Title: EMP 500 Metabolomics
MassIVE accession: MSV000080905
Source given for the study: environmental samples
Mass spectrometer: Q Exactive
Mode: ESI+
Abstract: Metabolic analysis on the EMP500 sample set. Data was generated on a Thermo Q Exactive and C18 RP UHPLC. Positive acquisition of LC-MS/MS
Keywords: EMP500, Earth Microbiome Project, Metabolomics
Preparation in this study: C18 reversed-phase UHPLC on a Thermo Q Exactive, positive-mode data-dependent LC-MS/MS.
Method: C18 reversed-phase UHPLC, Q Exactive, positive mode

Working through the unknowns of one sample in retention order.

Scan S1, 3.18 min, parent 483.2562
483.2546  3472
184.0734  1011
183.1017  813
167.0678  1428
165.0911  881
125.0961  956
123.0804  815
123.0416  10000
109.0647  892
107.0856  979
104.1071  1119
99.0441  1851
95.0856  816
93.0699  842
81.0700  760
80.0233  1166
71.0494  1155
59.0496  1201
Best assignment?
Ion formula probably C23H40NaO9+. (p = 0.59).
Peak formulas, by exact mass: 483.2546 precursor; 184.0734 C9H12O4+•; 183.1017 C10H15O3+; 167.0678 C7H12NaO3+; 165.0911 C10H13O2+; 125.0961 C8H13O+; 123.0804 C8H11O+; 123.0416 C5H8NaO2+; 109.0647 C7H9O+; 107.0856 C8H11+; 99.0441 C5H7O2+; 95.0856 C7H11+; 93.0699 C7H9+; 81.0700 C6H9+; 71.0494 C4H7O+; 59.0496 C3H7O+

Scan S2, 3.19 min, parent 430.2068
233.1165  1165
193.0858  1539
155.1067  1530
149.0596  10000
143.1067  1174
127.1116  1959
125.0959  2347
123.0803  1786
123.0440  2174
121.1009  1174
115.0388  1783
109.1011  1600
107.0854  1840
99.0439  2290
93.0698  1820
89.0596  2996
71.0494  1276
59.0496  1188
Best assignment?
Ion C20H32NO9+, likely [M+NH4]+ of C20H28O9; structure open. (p = 0.89).
Peak formulas, by exact mass: 233.1165 C14H17O3+ (C6H15NO6 lost); 193.0858 C11H13O3+; 155.1067 C9H15O2+; 149.0596 C9H9O2+; 143.1067 C8H15O2+; 127.1116 C8H15O+; 125.0959 C8H13O+; 123.0803 C8H11O+; 123.0440 C7H7O2+; 121.1009 C9H13+; 115.0388 C5H7O3+; 109.1011 C8H13+; 107.0854 C8H11+; 99.0439 C5H7O2+; 93.0698 C7H9+; 89.0596 C4H9O2+; 71.0494 C4H7O+; 59.0496 C3H7O+
Structure candidates for C20H28O9 [M+NH4]+, most likely first: O=C(CCCC(=O)OCCOCCOC(=O)c1ccccc1)OCCOCCO (in silico), p=13%; other, p=87%

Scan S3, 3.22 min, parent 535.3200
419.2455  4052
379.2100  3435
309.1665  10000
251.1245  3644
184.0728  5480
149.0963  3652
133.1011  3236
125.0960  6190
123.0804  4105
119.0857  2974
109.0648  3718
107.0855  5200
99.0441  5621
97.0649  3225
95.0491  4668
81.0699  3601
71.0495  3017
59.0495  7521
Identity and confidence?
Low-mass fragments fit 149.0963 C10H13O+, 133.1011 C10H13+, 125.0960 C8H13O+, 123.0804 C8H11O+, 119.0857 C9H11+, 109.0648 C7H9O+, 107.0855 C8H11+, 99.0441 C5H7O2+, 97.0649 C6H9O+, 95.0491 C6H7O+, 81.0699 C6H9+, 71.0495 C4H7O+, 59.0495 C3H7O+.

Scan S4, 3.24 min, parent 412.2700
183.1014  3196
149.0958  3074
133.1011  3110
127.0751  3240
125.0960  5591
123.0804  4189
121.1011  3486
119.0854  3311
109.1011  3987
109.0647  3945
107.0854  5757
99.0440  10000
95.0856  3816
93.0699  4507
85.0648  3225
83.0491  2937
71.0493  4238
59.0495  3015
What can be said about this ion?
Ion formula probably C22H38NO6+. Another ion of the same compound would help confirm this. (p = 0.89).
Peak formulas, by exact mass: 183.1014 C10H15O3+; 149.0958 C10H13O+; 133.1011 C10H13+; 127.0751 C7H11O2+; 125.0960 C8H13O+; 123.0804 C8H11O+; 121.1011 C9H13+; 119.0854 C9H11+; 109.1011 C8H13+; 109.0647 C7H9O+; 107.0854 C8H11+; 99.0440 C5H7O2+; 95.0856 C7H11+; 93.0699 C7H9+; 85.0648 C5H9O+; 83.0491 C5H7O+; 71.0493 C4H7O+; 59.0495 C3H7O+

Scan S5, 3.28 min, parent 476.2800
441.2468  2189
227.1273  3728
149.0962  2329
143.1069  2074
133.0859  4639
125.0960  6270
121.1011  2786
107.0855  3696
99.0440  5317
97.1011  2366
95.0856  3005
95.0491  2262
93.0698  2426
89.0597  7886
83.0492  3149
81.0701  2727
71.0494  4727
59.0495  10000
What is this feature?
Low-mass fragments fit 149.0962 C10H13O+, 143.1069 C8H15O2+, 133.0859 C6H13O3+, 125.0960 C8H13O+, 121.1011 C9H13+, 107.0855 C8H11+, 99.0440 C5H7O2+, 97.1011 C7H13+, 95.0856 C7H11+, 95.0491 C6H7O+, 93.0698 C7H9+, 89.0597 C4H9O2+, 83.0492 C5H7O+, 81.0701 C6H9+, 71.0494 C4H7O+, 59.0495 C3H7O+. Often a marker: 133.0859 (polyethylene glycol unit), 89.0597 (polyethylene glycol unit); isomers are possible.

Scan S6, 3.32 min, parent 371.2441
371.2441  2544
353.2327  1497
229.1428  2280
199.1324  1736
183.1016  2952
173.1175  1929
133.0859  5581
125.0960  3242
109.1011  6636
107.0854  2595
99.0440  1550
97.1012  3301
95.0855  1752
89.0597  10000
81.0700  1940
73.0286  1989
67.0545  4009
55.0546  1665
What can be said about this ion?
Ion formula probably C20H35O6+. (p = 0.77).
Peak formulas, by exact mass: 371.2441 precursor; 353.2327 C20H33O5+ (H2O lost); 229.1428 C12H21O4+ (C8H14O2 lost); 199.1324 C11H19O3+ (C9H16O3 lost); 183.1016 C10H15O3+ (C10H20O3 lost); 173.1175 C9H17O3+ (C11H18O3 lost); 133.0859 C6H13O3+; 125.0960 C8H13O+; 109.1011 C8H13+; 107.0854 C8H11+; 99.0440 C5H7O2+; 97.1012 C7H13+; 95.0855 C7H11+; 89.0597 C4H9O2+; 81.0700 C6H9+; 73.0286 C3H5O2+; 67.0545 C5H7+; 55.0546 C4H7+

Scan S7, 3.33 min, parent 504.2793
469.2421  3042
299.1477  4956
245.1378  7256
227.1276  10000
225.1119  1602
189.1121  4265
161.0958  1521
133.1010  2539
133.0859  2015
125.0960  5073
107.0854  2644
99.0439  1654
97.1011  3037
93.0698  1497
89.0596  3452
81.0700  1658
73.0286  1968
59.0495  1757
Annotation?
Neutral losses: H2O + NH3 to 469.2421. Tentative formulas, best first: C24H42NO10+ (score 0.81, explains 100%). Top candidate: [M+NH4]+ of C24H38O10. Assuming C24H42NO10+: peaks explained: 469.2421 C24H37O9+, 299.1477 C15H23O6+, 245.1378 C12H21O5+, 227.1276 C12H19O4+, 225.1119 C12H17O4+, 189.1121 C9H17O4+, 161.0958 C11H13O+, 133.1010 C10H13+, 133.0859 C6H13O3+, 125.0960 C8H13O+, 107.0854 C8H11+, 99.0439 C5H7O2+, 97.1011 C7H13+, 93.0698 C7H9+, 89.0596 C4H9O2+, 81.0700 C6H9+, 73.0286 C3H5O2+, 59.0495 C3H7O+.

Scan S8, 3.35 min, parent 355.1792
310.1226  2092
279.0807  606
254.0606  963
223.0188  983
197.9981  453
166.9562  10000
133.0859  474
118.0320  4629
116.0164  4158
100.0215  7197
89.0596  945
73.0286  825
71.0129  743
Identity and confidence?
Neutral losses: C2H7N to 310.1226. Low-mass fragments fit 89.0596 C4H9O2+, 73.0286 C3H5O2+, 71.0129 C3H3O2+.

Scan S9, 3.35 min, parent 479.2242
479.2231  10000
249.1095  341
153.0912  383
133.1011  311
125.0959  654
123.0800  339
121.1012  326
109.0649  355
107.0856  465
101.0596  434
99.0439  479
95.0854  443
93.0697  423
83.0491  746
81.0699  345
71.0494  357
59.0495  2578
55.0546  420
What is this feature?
Ion C23H36NaO9+, likely [M+Na]+ of C23H36O9; structure open. This scan alone may not settle the call. (p = 0.79).
Peak formulas, by exact mass: 479.2231 precursor; 249.1095 C12H18NaO4+; 153.0912 C9H13O2+; 133.1011 C10H13+; 125.0959 C8H13O+; 123.0800 C8H11O+; 121.1012 C9H13+; 109.0649 C7H9O+; 107.0856 C8H11+; 101.0596 C5H9O2+; 99.0439 C5H7O2+; 95.0854 C7H11+; 93.0697 C7H9+; 83.0491 C5H7O+; 81.0699 C6H9+; 71.0494 C4H7O+; 59.0495 C3H7O+; 55.0546 C4H7+

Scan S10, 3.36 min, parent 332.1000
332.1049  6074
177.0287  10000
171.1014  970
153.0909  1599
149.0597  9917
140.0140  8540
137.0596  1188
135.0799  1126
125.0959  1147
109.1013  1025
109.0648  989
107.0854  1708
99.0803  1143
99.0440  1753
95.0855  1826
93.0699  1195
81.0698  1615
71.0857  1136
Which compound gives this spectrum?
Low-mass fragments fit 171.1014 C9H15O3+, 125.0959 C8H13O+, 109.1013 C8H13+, 109.0648 C7H9O+, 107.0854 C8H11+, 99.0803 C6H11O+, 99.0440 C5H7O2+, 95.0855 C7H11+, 93.0699 C7H9+, 81.0698 C6H9+, 71.0857 C5H11+. Tentative formulas, best first: C13H19ClN3O5+ (score 0.09, explains 100%).

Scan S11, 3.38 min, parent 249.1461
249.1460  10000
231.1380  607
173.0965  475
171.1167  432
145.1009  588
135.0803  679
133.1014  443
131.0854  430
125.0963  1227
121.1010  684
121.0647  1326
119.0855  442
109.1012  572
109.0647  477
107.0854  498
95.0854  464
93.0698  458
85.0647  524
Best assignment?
Ion C13H22NaO3+, likely [M+Na]+ of C13H22O3; structure open. Another ion of the same compound would help confirm this. (p = 0.76).
Peak formulas, by exact mass: 249.1460 precursor; 171.1167 C13H15+ (H7NaO3 lost); 145.1009 C11H13+ (C2H9NaO3 lost); 135.0803 C9H11O+ (C4H11NaO2 lost); 133.1014 C10H13+ (C3H9NaO3 lost); 131.0854 C10H11+ (C3H11NaO3 lost); 125.0963 C8H13O+ (C5H9NaO2 lost); 121.1010 C9H13+ (C4H9NaO3 lost); 121.0647 C8H9O+ (C5H13NaO2 lost); 119.0855 C9H11+ (C4H11NaO3 lost); 109.1012 C8H13+ (C5H9NaO3 lost); 109.0647 C7H9O+ (C6H13NaO2 lost); 107.0854 C8H11+ (C5H11NaO3 lost); 95.0854 C7H11+ (C6H11NaO3 lost); 93.0698 C7H9+ (C6H13NaO3 lost); 85.0647 C5H9O+ (C8H13NaO2 lost)

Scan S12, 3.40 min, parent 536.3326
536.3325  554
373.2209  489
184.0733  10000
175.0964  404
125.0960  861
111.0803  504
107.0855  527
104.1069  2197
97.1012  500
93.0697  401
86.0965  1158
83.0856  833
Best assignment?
A weak lead: LPC 18:2;O, C26H50NO8P, [M+H]+. (p = 0.77).
Peak formulas, by exact mass: 536.3325 precursor; 184.0733 C5H15NO4P+; 175.0964 C8H15O4+; 125.0960 C8H13O+; 111.0803 C7H11O+; 107.0855 C8H11+; 104.1069 C5H14NO+; 97.1012 C7H13+; 93.0697 C7H9+; 86.0965 C5H12N+; 83.0856 C6H11+

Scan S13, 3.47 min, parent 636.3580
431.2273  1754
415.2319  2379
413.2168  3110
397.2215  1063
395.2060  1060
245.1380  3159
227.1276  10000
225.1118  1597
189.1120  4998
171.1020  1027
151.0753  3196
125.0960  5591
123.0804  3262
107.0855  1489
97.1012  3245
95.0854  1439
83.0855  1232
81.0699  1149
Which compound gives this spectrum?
Ion formula probably C30H54NO13+.
Peak formulas, by exact mass: 431.2273 C21H35O9+; 415.2319 C21H35O8+; 413.2168 C21H33O8+; 397.2215 C21H33O7+; 245.1380 C12H21O5+; 227.1276 C12H19O4+; 225.1118 C12H17O4+; 189.1120 C9H17O4+; 171.1020 C9H15O3+; 151.0753 C9H11O2+; 125.0960 C8H13O+; 123.0804 C8H11O+; 107.0855 C8H11+; 97.1012 C7H13+; 95.0854 C7H11+; 83.0855 C6H11+; 81.0699 C6H9+

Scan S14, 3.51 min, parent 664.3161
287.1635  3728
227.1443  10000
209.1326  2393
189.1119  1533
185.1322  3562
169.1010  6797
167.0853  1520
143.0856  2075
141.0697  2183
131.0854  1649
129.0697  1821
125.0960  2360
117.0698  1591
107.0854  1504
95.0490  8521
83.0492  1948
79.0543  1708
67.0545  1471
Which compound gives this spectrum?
Ion C30H50NO15+, likely [M+NH4]+ of C30H46O15; structure open. (p = 0.92).
Peak formulas, by exact mass: 287.1635 C18H23O3+; 209.1326 C16H17+; 189.1119 C9H17O4+; 185.1322 C14H17+; 169.1010 C13H13+; 167.0853 C13H11+; 143.0856 C11H11+; 141.0697 C11H9+; 131.0854 C10H11+; 129.0697 C10H9+; 125.0960 C8H13O+; 117.0698 C9H9+; 107.0854 C8H11+; 95.0490 C6H7O+; 83.0492 C5H7O+; 79.0543 C6H7+; 67.0545 C5H7+

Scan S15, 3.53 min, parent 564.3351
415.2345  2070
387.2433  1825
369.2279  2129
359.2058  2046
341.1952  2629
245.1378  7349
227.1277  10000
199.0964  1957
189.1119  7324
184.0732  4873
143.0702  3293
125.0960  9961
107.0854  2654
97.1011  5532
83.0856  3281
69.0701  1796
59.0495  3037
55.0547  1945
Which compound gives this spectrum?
Low-mass fragments fit 143.0702 C7H11O3+, 125.0960 C8H13O+, 107.0854 C8H11+, 97.1011 C7H13+, 83.0856 C6H11+, 69.0701 C5H9+, 59.0495 C3H7O+, 55.0547 C4H7+. Tentative formulas, best first: C31H50NO6S+ (score 0.18, explains 96%); C27H50NO11+ (score 0.10, explains 96%).
